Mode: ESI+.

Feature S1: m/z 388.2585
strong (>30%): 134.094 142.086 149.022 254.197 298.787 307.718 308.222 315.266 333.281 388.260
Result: No annotation. tR 8.2 min.

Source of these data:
Sample origin: Xenorhabdus
Mass spectrometer: impact
Preparation in this study: Bacterial culture extracts analysed by UPLC-HRMS on a Bruker impact QTOF instrument.
Dataset: Xenorhabdus Photorhabdus GoetheUni
